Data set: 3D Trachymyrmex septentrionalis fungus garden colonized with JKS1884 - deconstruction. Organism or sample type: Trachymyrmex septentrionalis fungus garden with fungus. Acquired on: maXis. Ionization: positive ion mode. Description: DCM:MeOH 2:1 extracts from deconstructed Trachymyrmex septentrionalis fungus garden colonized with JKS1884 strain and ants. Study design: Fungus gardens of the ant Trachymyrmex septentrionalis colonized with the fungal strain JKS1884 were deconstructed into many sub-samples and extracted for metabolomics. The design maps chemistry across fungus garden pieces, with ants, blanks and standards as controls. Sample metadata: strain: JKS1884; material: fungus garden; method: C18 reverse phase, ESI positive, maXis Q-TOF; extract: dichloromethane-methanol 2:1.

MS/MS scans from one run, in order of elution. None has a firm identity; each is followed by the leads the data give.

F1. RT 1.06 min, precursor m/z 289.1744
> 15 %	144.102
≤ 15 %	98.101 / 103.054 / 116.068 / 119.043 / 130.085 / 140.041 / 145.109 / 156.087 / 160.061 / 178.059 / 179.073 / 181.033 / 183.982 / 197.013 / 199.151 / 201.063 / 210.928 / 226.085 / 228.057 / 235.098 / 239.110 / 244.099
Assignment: C13H25N2O5+; most likely C13H24N2O5 as [M+H]+. No structure assigned.

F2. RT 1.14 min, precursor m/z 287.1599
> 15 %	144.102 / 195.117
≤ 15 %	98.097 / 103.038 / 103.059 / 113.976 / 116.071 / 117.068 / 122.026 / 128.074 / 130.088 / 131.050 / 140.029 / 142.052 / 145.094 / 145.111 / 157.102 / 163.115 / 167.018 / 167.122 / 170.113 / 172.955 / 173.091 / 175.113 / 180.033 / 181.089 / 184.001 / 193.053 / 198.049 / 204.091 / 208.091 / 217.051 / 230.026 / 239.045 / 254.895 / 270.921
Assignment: C13H23N2O5+; most likely C13H22N2O5 as [M+H]+. No structure assigned.

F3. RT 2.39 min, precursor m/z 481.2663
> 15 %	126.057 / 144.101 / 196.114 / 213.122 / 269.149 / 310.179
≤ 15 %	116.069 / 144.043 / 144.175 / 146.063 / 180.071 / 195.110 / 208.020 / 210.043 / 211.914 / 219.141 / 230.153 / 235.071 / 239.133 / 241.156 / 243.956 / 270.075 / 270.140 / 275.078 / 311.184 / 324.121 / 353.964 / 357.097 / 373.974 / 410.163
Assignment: C23H37N4O7+; most likely C23H36N4O7 as [M+H]+. No structure assigned.

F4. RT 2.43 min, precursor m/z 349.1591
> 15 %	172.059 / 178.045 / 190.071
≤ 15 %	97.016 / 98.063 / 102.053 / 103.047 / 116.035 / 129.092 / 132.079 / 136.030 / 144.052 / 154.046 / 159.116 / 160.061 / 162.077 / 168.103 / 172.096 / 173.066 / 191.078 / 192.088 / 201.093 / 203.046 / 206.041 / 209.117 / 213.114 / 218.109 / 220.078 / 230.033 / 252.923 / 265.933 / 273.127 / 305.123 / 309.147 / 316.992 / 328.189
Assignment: Fragments with one fitting formula: 129.092 C7H13O2+, 116.035 C4H6NO3+. No formula scored well. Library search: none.

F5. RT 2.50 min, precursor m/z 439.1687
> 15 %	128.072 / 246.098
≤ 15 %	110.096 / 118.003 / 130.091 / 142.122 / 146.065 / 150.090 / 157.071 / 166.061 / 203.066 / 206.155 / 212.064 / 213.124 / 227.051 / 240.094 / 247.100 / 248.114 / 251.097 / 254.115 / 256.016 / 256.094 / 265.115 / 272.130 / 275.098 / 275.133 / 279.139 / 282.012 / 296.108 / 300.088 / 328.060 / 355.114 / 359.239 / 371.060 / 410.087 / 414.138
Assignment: Fragments with one fitting formula: 128.072 C6H10NO2+, 110.096 C7H12N+. No formula scored well. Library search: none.

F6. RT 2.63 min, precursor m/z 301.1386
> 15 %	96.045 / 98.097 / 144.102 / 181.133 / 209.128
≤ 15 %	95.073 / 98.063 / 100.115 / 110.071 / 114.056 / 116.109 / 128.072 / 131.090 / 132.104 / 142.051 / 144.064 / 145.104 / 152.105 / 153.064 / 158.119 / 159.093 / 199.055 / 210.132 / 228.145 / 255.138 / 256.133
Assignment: Ion formula probably C13H21N2O6+.

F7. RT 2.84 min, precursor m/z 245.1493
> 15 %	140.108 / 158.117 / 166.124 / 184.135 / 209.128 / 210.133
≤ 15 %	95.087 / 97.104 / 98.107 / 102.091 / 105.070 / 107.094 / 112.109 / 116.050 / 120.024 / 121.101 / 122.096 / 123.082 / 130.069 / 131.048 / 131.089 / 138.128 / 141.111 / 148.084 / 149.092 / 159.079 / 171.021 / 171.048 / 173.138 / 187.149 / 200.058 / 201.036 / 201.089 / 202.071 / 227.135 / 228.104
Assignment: Precursor loses 2 H2O to 209.128. Ion formula C11H21N2O4+; adduct and structure open.

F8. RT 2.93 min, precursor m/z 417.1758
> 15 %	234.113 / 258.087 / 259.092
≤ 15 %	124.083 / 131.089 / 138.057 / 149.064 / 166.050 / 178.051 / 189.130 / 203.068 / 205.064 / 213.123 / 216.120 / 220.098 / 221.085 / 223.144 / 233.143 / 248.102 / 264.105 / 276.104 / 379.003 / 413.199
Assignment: Ion formula probably C20H25N4O6+.

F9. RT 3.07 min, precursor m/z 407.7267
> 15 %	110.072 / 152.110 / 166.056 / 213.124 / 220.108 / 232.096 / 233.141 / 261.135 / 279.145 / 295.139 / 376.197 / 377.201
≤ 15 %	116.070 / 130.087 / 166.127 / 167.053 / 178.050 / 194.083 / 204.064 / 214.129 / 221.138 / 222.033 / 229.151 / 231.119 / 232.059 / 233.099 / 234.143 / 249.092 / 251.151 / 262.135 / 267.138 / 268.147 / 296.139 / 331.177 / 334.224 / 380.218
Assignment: Fragments with one fitting formula: 130.087 C6H12NO2+, 116.070 C5H10NO2+. No formula scored well. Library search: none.

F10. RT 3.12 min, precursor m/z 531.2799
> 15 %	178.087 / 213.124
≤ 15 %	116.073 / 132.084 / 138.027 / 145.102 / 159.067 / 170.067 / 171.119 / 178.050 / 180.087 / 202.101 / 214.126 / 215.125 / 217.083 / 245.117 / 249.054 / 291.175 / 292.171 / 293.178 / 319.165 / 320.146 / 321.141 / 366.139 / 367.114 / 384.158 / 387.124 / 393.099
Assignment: C27H39N4O7+; most likely C27H38N4O7 as [M+H]+. No structure assigned.

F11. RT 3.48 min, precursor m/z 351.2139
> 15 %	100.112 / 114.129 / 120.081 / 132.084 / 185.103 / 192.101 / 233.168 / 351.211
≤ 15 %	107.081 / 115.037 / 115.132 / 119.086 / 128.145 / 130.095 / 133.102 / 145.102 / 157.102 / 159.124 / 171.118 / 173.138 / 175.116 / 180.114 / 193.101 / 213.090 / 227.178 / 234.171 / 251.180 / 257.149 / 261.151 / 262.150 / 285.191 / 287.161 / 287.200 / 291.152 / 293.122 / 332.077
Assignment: Precursor loses CH2O2 + H2O to 287.200. Fragments with one fitting formula: 159.124 C6H15N4O+, 120.081 C8H10N+, 119.086 C9H11+, 114.129 C7H16N+, 100.112 C6H14N+. Often a marker: 120.081 (phenylalanine immonium); isomers are possible. No formula scored well. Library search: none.

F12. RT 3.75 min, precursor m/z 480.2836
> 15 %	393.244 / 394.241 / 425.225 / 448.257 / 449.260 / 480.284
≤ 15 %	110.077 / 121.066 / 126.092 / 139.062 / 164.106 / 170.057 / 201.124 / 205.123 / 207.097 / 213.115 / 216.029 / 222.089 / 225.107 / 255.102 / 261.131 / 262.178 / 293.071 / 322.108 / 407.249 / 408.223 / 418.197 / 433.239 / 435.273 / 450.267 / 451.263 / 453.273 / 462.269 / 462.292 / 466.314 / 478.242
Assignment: Precursor loses HCN to 453.273. Fragments with one fitting formula: 126.092 C7H12NO+. No formula scored well. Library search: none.

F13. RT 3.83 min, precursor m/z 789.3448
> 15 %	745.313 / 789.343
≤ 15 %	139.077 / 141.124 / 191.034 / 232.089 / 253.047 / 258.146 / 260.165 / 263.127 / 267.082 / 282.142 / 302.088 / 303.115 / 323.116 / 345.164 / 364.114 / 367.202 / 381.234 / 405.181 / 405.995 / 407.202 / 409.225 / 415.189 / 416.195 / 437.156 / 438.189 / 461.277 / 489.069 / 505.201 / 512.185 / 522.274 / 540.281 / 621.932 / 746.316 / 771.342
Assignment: Fragments with one fitting formula: 139.077 C8H11O2+. No formula scored well. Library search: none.

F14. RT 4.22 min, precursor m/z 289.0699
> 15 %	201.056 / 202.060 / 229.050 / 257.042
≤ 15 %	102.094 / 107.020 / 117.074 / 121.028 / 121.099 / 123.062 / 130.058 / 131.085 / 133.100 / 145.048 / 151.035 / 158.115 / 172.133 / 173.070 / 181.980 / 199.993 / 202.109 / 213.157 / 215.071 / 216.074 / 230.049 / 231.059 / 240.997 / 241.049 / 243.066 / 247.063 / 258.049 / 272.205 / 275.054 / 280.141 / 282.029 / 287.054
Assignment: Precursor loses C2H4O2 to 229.050, C2H2O3 to 215.071. Ion formula probably C15H13O6+. A better scan would help confirm this.

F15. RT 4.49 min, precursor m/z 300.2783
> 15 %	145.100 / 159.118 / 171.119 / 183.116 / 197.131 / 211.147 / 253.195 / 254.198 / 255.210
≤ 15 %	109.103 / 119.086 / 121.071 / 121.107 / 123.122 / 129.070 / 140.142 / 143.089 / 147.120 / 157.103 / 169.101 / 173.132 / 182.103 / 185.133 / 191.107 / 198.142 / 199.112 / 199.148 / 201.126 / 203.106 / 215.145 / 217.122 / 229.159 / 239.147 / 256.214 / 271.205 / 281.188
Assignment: No formula scored well. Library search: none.
